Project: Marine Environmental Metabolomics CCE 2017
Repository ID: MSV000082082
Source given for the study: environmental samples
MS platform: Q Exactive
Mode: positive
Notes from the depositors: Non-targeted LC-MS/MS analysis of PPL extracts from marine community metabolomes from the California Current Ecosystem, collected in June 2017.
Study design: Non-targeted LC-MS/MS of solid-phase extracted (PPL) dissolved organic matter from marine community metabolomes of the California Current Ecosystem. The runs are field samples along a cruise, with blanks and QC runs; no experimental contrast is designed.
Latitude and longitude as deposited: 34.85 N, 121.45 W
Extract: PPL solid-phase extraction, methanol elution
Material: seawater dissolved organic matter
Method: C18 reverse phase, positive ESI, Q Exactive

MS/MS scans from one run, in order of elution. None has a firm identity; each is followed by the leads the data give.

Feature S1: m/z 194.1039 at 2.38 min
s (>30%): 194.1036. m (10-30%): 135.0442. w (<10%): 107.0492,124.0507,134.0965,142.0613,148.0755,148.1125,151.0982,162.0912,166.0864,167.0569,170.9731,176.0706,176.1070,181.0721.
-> Small ions: 148.1125 C10H14N+, 124.0507 C5H6N3O+. No confident formula. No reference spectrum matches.

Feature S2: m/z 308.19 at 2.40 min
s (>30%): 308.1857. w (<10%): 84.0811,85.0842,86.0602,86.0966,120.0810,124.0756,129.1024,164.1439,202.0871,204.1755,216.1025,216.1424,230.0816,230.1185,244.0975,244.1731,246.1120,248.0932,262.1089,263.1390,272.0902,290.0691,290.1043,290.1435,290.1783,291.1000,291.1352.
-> Small ions: 164.1439 C11H18N+, 120.0810 C8H10N+, 86.0966 C5H12N+, 86.0602 C4H8NO+, 84.0811 C5H10N+. Possible markers: 86.0966 (leucine or isoleucine immonium), 84.0811 (lysine or pipecolate immonium). No confident formula. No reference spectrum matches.

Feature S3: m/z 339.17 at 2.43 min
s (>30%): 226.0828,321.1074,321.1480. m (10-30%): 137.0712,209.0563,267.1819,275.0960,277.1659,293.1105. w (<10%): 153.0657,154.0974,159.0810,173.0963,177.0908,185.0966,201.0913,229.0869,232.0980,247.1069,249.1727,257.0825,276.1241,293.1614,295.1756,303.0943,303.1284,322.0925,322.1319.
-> Small ions: 154.0974 C7H12N3O+, 137.0712 C7H9N2O+. No confident formula. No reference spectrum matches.

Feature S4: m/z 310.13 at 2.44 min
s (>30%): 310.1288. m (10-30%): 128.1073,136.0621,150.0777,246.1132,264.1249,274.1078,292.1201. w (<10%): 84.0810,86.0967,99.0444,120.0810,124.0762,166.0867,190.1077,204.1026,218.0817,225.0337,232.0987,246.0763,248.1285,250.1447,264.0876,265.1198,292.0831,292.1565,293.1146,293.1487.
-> Small ions: 166.0867 C9H12NO2+, 150.0777 C6H8N5+, 136.0621 C5H6N5+, 128.1073 C7H14NO+, 124.0762 C7H10NO+, 120.0810 C8H10N+, 99.0444 C5H7O2+, 86.0967 C5H12N+, 84.0810 C5H10N+. Possible markers: 136.0621 (protonated adenine), 120.0810 (phenylalanine immonium), 86.0967 (leucine or isoleucine immonium). No confident formula. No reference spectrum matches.

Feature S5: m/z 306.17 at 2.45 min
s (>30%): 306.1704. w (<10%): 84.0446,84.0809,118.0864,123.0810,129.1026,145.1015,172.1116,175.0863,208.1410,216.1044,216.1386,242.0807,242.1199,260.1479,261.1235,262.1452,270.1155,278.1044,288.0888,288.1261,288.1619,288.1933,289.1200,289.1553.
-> Small ions: 172.1116 C12H14N+, 129.1026 C6H13N2O+, 123.0810 C8H11O+, 118.0864 C5H12NO2+, 84.0809 C5H10N+, 84.0446 C4H6NO+. Possible markers: 84.0809 (lysine or pipecolate immonium), 84.0446 (glutamate or glutamine fragment). No confident formula. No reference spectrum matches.

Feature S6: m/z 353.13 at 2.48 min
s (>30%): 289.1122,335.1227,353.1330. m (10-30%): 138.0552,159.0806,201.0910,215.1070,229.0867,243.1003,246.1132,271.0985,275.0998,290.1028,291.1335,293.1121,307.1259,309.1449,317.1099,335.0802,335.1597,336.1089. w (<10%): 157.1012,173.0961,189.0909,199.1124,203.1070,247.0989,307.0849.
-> Reads as calcium adduct ion (CaC11H27N3O5S+).

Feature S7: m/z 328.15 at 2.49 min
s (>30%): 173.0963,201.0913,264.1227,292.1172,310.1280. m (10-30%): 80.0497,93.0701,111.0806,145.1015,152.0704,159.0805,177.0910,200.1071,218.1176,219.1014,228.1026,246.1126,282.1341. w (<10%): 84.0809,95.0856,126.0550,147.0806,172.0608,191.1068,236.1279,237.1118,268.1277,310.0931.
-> Likely metal adduct ion.

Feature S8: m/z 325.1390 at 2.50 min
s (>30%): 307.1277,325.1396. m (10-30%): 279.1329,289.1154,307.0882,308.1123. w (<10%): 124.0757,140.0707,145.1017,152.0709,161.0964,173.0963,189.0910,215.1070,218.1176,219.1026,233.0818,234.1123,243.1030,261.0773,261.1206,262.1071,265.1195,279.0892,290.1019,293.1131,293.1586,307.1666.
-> Small ions: 152.0709 C8H10NO2+, 140.0707 C7H10NO2+, 124.0757 C7H10NO+. No confident formula. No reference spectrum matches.

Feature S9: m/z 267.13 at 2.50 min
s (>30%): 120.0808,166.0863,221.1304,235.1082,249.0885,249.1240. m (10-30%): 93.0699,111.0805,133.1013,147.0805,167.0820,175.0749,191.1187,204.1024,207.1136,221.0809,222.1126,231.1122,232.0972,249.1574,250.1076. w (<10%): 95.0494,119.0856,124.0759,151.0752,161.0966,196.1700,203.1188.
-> Small ions: 124.0759 C7H10NO+, 111.0805 C7H11O+, 95.0494 C6H7O+, 93.0699 C7H9+. No confident formula. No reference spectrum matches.

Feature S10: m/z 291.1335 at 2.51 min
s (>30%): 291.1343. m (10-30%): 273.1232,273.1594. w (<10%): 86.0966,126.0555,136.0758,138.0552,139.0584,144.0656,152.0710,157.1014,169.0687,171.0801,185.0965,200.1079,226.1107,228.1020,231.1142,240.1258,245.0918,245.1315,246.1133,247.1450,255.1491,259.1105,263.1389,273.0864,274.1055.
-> Small ions: 152.0710 C8H10NO2+, 144.0656 C6H10NO3+, 138.0552 C7H8NO2+, 136.0758 C8H10NO+, 126.0555 C6H8NO2+, 86.0966 C5H12N+. No confident formula. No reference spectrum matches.

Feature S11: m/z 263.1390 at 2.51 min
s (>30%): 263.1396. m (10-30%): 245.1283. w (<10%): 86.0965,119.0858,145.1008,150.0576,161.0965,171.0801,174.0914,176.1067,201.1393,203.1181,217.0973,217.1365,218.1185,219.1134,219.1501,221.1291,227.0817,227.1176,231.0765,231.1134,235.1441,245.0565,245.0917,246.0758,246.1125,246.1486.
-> Small ions: 119.0858 C9H11+, 86.0965 C5H12N+. Possible markers: 86.0965 (leucine or isoleucine immonium). No confident formula. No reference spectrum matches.

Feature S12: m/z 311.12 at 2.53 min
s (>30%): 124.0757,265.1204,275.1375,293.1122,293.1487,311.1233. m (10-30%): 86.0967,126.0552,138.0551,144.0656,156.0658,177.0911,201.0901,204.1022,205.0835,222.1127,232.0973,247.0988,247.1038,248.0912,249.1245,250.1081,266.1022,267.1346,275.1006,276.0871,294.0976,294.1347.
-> Small ions: 156.0658 C7H10NO3+, 144.0656 C6H10NO3+, 138.0551 C7H8NO2+, 126.0552 C6H8NO2+, 124.0757 C7H10NO+, 86.0967 C5H12N+. Possible markers: 86.0967 (leucine or isoleucine immonium). No confident formula. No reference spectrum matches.

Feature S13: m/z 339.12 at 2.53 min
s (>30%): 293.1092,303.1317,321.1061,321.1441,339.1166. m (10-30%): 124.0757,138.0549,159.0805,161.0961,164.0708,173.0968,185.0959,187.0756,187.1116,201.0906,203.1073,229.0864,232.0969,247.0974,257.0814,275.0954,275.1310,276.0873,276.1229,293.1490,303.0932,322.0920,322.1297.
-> Small ions: 138.0549 C7H8NO2+, 124.0757 C7H10NO+. No confident formula. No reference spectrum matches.

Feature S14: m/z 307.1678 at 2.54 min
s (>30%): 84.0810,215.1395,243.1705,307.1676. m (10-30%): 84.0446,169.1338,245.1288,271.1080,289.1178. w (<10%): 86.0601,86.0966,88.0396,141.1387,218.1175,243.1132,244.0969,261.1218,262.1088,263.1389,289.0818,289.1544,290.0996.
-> Small ions: 169.1338 C9H17N2O+, 86.0966 C5H12N+, 86.0601 C4H8NO+, 84.0810 C5H10N+, 84.0446 C4H6NO+. Possible markers: 84.0810 (lysine or pipecolate immonium), 84.0446 (glutamate or glutamine fragment). No confident formula. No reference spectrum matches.

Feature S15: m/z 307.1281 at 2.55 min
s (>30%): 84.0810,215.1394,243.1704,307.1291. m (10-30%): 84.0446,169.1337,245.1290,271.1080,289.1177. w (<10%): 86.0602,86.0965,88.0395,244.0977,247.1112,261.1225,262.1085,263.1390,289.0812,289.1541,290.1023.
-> Small ions: 169.1337 C9H17N2O+, 86.0965 C5H12N+, 86.0602 C4H8NO+, 84.0810 C5H10N+, 84.0446 C4H6NO+. Possible markers: 84.0810 (lysine or pipecolate immonium), 84.0446 (glutamate or glutamine fragment). No confident formula. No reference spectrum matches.

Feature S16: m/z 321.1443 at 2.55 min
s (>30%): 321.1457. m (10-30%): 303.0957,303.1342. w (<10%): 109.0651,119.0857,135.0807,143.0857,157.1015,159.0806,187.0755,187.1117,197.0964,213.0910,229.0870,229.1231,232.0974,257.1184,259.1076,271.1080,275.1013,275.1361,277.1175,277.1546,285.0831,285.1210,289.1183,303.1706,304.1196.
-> Small ions: 143.0857 C11H11+, 135.0807 C9H11O+, 119.0857 C9H11+, 109.0651 C7H9O+. No confident formula. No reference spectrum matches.

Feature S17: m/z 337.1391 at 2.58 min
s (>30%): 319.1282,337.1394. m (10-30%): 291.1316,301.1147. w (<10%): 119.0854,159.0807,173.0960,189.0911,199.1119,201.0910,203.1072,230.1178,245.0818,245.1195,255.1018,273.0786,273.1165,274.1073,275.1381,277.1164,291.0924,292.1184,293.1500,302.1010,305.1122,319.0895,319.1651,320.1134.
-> Small ions: 119.0854 C9H11+. No confident formula. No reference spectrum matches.

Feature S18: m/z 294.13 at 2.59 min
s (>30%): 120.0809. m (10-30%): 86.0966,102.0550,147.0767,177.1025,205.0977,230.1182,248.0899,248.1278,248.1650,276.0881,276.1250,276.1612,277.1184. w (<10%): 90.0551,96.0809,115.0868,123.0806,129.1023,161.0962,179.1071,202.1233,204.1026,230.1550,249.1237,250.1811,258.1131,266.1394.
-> Small ions: 147.0767 C5H11N2O3+, 129.1023 C6H13N2O+, 123.0806 C8H11O+, 120.0809 C8H10N+, 115.0868 C5H11N2O+, 102.0550 C4H8NO2+, 96.0809 C6H10N+, 90.0551 C3H8NO2+, 86.0966 C5H12N+. Possible markers: 120.0809 (phenylalanine immonium), 86.0966 (leucine or isoleucine immonium). No confident formula. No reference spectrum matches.

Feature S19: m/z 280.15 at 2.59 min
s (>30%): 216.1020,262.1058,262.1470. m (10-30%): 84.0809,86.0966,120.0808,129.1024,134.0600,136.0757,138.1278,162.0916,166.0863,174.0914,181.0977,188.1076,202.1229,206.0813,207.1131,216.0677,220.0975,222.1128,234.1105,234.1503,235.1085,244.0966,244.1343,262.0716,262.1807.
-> Small ions: 138.1278 C9H16N+, 129.1024 C6H13N2O+, 86.0966 C5H12N+, 84.0809 C5H10N+. Possible markers: 86.0966 (leucine or isoleucine immonium). No confident formula. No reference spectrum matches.
